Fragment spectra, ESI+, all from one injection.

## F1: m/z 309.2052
59.0488 ... 139 (C3H7O+), 67.0539 ... 124 (C5H7+), 69.0695 ... 57 (C5H9+), 79.0538 ... 110 (C6H7+), 81.0694 ... 270 (C6H9+), 91.0538 ... 66 (C7H7+), 93.0693 ... 130 (C7H9+), 95.0486 ... 118 (C6H7O+), 95.0851 ... 67 (C7H11+), 99.0799 ... 72 (C6H11O+), 105.0694 ... 60 (C8H9+), 107.0724 ... 61, 107.0850 ... 139 (C8H11+), 109.0642 ... 130 (C7H9O+), 109.1006 ... 59 (C8H13+), 119.0850 ... 107 (C9H11+), 121.1007 ... 73 (C9H13+), 123.0799 ... 87 (C8H11O+), 131.0850 ... 65 (C10H11+), 133.1007 ... 63 (C10H13+), 135.0797 ... 48 (C9H11O+), 145.1005 ... 89 (C11H13+), 149.0958 ... 53 (C10H13O+), 163.1113 ... 57 (C11H15O+), 273.1842 ... 104 (C18H25O2+ (2 H2O lost)), 273.2034 ... 398, 291.1942 ... 129 (C18H27O3+ (H2O lost)), 291.2136 ... 999
Result: Ion formula C18H29O4+; adduct and structure open. (p = 1.00) The spectrum may be mixed. Retention time: 143 s. Energy setting: 35.

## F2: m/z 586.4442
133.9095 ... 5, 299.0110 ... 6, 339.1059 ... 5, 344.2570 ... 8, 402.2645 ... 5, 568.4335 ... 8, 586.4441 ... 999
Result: Tentative composition C36H60NO5+. This scan alone may not settle the call. Retention time: 143 s. Energy setting: 35.

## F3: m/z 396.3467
69.0695 ... 25 (C5H9+), 86.0597 ... 19 (C4H8NO+), 95.0849 ... 40 (C7H11+), 100.1114 ... 168 (C6H14N+), 105.0692 ... 222 (C8H9+), 110.0351 ... 23 (C6H6O2+•), 114.1269 ... 28 (C7H16N+), 128.1425 ... 108 (C8H18N+), 131.1279 ... 20, 140.1062 ... 43 (C8H14NO+), 142.1582 ... 57 (C9H20N+), 154.1217 ... 72 (C9H16NO+), 158.1169 ... 64 (C8H16NO2+), 168.1375 ... 29 (C10H18NO+), 172.1321 ... 81 (C9H18NO2+), 217.0185 ... 18, 240.1946 ... 41 (C14H26NO2+), 254.2099 ... 57 (C15H28NO2+), 283.9093 ... 19, 293.7485 ... 19, 311.3071 ... 19, 352.2431 ... 27, 372.0922 ... 24, 396.3459 ... 999 (C24H46NO3+ precursor)
Result: Ion C24H46NO3+, likely [M+H]+ of C24H45NO3; structure open. This scan alone may not settle the call. (p = 0.80). Retention time: 144 s. Energy setting: 35.
Structure candidates for C24H45NO3 [M+H]+, most likely first: 0.19 4-[(hexadecanoylamino)methyl]cyclohexane-1-carboxylic acid, CCCCCCCCCCCCCCCC(=O)NCC1CCC(C(=O)O)CC1; 0.81 not listed

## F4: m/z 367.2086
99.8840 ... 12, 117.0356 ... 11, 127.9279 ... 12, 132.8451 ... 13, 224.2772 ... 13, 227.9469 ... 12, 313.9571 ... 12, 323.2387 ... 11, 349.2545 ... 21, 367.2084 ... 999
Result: Tentative composition C18H32NaO6+. This scan alone may not settle the call. Retention time: 144 s. Energy setting: 35.

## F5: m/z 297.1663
57.0695 ... 15 (C4H9+), 67.0539 ... 15 (C5H7+), 69.0695 ... 13 (C5H9+), 81.0694 ... 43 (C6H9+), 83.0850 ... 14 (C6H11+), 89.0591 ... 12 (C4H9O2+), 93.0694 ... 15 (C7H9+), 95.0849 ... 34 (C7H11+), 96.0413 ... 12, 109.1006 ... 22 (C8H13+), 121.1007 ... 19 (C9H13+), 135.1166 ... 14 (C10H15+), 168.0734 ... 11, 183.1374 ... 16 (C11H19O2+), 253.1766 ... 15 (C13H26NaO3+ (CO2 lost)), 261.2208 ... 13, 279.2308 ... 24, 297.1662 ... 999 (C14H26NaO5+ precursor)
Result: Ion C14H26NaO5+, likely [M+Na]+ of C14H26O5; structure open. Another ion of the same compound would help confirm this. (p = 0.85). Retention time: 147 s. Energy setting: 35.

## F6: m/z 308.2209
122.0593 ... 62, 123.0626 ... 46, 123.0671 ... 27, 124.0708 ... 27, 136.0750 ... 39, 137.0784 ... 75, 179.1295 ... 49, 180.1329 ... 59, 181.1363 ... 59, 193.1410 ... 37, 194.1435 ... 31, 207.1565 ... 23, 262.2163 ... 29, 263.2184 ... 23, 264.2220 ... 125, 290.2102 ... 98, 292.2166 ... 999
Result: Ion formula C18H30NO3+; adduct and structure open. Much of the strong signal is not assigned to this ion. Retention time: 147 s. Energy setting: 35.

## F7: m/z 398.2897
70.0646 ... 22 (C4H8N+), 71.0850 ... 14 (C5H11+), 81.0695 ... 19 (C6H9+), 83.0851 ... 14 (C6H11+), 85.1008 ... 16 (C6H13+), 86.0595 ... 164 (C4H8NO+), 96.0802 ... 55 (C6H10N+), 107.0849 ... 17 (C8H11+), 112.0749 ... 15 (C6H10NO+), 154.1579 ... 19 (C10H20N+), 197.8574 ... 16, 208.1692 ... 26 (C13H22NO+), 212.1639 ... 19 (C12H22NO2+), 222.1840 ... 16 (C14H24NO+), 248.1631 ... 28, 284.1842 ... 19 (C15H26NO4+), 342.1172 ... 19, 380.2810 ... 19, 398.2892 ... 999 (C22H40NO5+ precursor)
Result: Tentative composition C22H40NO5+. This scan alone may not settle the call. (p = 0.75). Retention time: 148 s. Energy setting: 35.

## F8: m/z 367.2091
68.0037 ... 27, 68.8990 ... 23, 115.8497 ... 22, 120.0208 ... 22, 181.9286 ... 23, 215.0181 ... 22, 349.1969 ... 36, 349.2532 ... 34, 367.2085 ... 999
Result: Tentative composition C18H32NaO6+. This scan alone may not settle the call. Retention time: 148 s. Energy setting: 35.

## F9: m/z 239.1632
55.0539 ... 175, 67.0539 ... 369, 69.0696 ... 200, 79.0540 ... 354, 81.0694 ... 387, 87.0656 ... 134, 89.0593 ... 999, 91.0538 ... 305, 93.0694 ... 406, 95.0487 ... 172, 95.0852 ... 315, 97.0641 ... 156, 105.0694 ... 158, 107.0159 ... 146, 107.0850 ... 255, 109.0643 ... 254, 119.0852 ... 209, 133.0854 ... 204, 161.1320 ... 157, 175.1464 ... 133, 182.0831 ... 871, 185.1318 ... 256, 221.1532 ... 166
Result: Precursor loses H2O to 221.1532, 3 H2O to 185.1318, CH2O2 + H2O to 175.1464. Retention time: 149 s. Energy setting: 35.

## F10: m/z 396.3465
69.0695 ... 47 (C5H9+), 95.0851 ... 77 (C7H11+), 96.0805 ... 32 (C6H10N+), 97.1011 ... 32 (C7H13+), 100.1114 ... 187 (C6H14N+), 105.9439 ... 30, 128.1427 ... 98 (C8H18N+), 140.1061 ... 130 (C8H14NO+), 142.1210 ... 28 (C8H16NO+), 142.1583 ... 95 (C9H20N+), 154.1218 ... 82 (C9H16NO+), 158.1167 ... 163 (C8H16NO2+), 172.1323 ... 111 (C9H18NO2+), 196.1266 ... 31, 210.0986 ... 29, 230.8456 ... 32, 240.1953 ... 52 (C14H26NO2+), 254.2101 ... 77 (C15H28NO2+), 261.3230 ... 29, 279.2318 ... 31, 352.2450 ... 161, 396.3461 ... 999 (C24H46NO3+ precursor)
Result: Ion C24H46NO3+, likely [M+H]+ of C24H45NO3; structure open. This scan alone may not settle the call. (p = 0.81). Retention time: 149 s. Energy setting: 35.
Structure candidates for C24H45NO3 [M+H]+, most likely first: 0.19 4-[(hexadecanoylamino)methyl]cyclohexane-1-carboxylic acid, CCCCCCCCCCCCCCCC(=O)NCC1CCC(C(=O)O)CC1; 0.81 not listed

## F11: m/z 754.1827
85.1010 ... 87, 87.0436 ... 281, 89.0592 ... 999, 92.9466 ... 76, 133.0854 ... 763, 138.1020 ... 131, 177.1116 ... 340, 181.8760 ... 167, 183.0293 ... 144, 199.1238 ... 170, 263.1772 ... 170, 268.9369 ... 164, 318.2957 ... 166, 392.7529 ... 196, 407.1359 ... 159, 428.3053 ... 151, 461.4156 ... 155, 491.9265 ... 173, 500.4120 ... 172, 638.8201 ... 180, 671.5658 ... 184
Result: Unknown. The spectrum may be mixed. Retention time: 149 s. Energy setting: 35.

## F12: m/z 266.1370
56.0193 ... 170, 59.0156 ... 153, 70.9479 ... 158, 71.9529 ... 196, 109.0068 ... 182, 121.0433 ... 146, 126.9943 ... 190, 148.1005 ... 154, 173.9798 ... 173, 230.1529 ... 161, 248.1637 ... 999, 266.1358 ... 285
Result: Tentative composition C14H20NO4+. This scan alone may not settle the call. Much of the strong signal is not assigned to this ion. The spectrum may be mixed. Retention time: 150 s. Energy setting: 35.

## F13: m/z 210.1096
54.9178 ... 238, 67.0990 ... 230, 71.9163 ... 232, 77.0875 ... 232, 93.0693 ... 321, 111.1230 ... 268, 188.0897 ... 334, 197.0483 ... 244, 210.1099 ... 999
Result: Ion formula C9H17NNaO3+; adduct and structure open. Another ion of the same compound would help confirm this. Much of the strong signal is not assigned to this ion. Retention time: 150 s. Energy setting: 35.

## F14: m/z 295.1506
67.0539 ... 135 (C5H7+), 68.0707 ... 51, 69.0696 ... 70 (C5H9+), 71.0852 ... 78 (C5H11+), 79.0540 ... 91 (C6H7+), 81.0696 ... 160 (C6H9+), 83.0488 ... 62 (C5H7O+), 83.0853 ... 58 (C6H11+), 91.0538 ... 67 (C7H7+), 93.0694 ... 160 (C7H9+), 95.0488 ... 67 (C6H7O+), 95.0852 ... 81 (C7H11+), 99.0799 ... 44 (C6H11O+), 105.0694 ... 101 (C8H9+), 107.0851 ... 89 (C8H11+), 119.0851 ... 87 (C9H11+), 121.1007 ... 60 (C9H13+), 122.0564 ... 43, 133.1006 ... 44 (C10H13+), 135.1157 ... 47 (C10H15+), 147.1161 ... 60 (C11H15+), 151.1115 ... 90 (C10H15O+), 161.1318 ... 77 (C12H17+), 224.0105 ... 42, 241.1942 ... 42, 277.1396 ... 64 (C14H22NaO4+ (H2O lost)), 277.2155 ... 235, 295.1508 ... 999 (C14H24NaO5+ precursor)
Result: Tentative composition C14H24NaO5+. (p = 0.52) The spectrum may be mixed. Retention time: 151 s. Energy setting: 35.

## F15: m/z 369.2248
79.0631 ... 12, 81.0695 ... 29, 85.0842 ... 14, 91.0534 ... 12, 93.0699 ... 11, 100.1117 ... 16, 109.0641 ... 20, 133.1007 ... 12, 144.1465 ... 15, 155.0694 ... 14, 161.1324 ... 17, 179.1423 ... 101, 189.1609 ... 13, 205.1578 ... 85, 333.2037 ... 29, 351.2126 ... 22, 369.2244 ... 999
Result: Precursor loses H2O to 351.2126, 2 H2O to 333.2037, C6H12O6 to 189.1609. Retention time: 151 s. Energy setting: 35.

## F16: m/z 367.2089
64.9315 ... 10, 98.0348 ... 10, 193.1212 ... 11 (C12H17O2+), 349.1976 ... 31 (C18H30NaO5+ (H2O lost)), 367.2085 ... 999 (C18H32NaO6+ precursor)
Result: Ion C18H32NaO6+, likely [M+Na]+ of C18H32O6; structure open. Another ion of the same compound would help confirm this. (p = 0.83). Retention time: 151 s. Energy setting: 35.

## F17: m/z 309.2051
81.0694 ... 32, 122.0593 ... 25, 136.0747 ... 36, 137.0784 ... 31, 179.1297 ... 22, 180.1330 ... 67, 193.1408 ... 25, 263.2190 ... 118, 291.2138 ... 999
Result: Ion formula C18H29O4+; adduct and structure open. Another ion of the same compound would help confirm this. The spectrum may be mixed. Retention time: 151 s. Energy setting: 35.

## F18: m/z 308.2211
67.0539 ... 626 (C5H7+), 69.0694 ... 412 (C5H9+), 79.0538 ... 397 (C6H7+), 81.0695 ... 817 (C6H9+), 83.0853 ... 467 (C6H11+), 91.0540 ... 548 (C7H7+), 93.0694 ... 469 (C7H9+), 95.0851 ... 576 (C7H11+), 105.0692 ... 371 (C8H9+), 107.0849 ... 451 (C8H11+), 109.0643 ... 315 (C7H9O+), 109.1007 ... 302 (C8H13+), 111.0799 ... 677 (C7H11O+), 119.0850 ... 409 (C9H11+), 121.1007 ... 534 (C9H13+), 125.0958 ... 406 (C8H13O+), 131.0852 ... 315 (C10H11+), 133.1005 ... 257 (C10H13+), 135.1164 ... 206 (C10H15+), 145.1004 ... 348 (C11H13+), 147.1165 ... 243 (C11H15+), 149.0954 ... 458 (C10H13O+), 151.1113 ... 206 (C10H15O+), 163.1114 ... 525 (C11H15O+), 167.1065 ... 225 (C10H15O2+), 257.1896 ... 285, 275.1997 ... 999, 293.2221 ... 438
Result: Ion formula C18H30NO3+; adduct and structure open. (p = 0.99). Retention time: 152 s. Energy setting: 35.

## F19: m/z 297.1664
57.0695 ... 30 (C4H9+), 67.0538 ... 76 (C5H7+), 69.0695 ... 65 (C5H9+), 81.0694 ... 49 (C6H9+), 93.0691 ... 34 (C7H9+), 95.0850 ... 107 (C7H11+), 153.1269 ... 31 (C10H17O+), 183.1371 ... 45 (C11H19O2+), 239.8885 ... 30, 279.2311 ... 49, 297.1663 ... 999 (C14H26NaO5+ precursor)
Result: Ion C14H26NaO5+, likely [M+Na]+ of C14H26O5; structure open. Another ion of the same compound would help confirm this. (p = 0.85). Retention time: 152 s. Energy setting: 35.

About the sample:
Organism or sample type: Homo sapiens
Mass spectrometer: Obitrap ID-X Tribrid
This injection: method: HILIC, positive ESI, metabolomics; material: tibial bone; decomposition stage: Skeletonised; clinical group: deceased body donor; time: 872 days post-mortem
Project: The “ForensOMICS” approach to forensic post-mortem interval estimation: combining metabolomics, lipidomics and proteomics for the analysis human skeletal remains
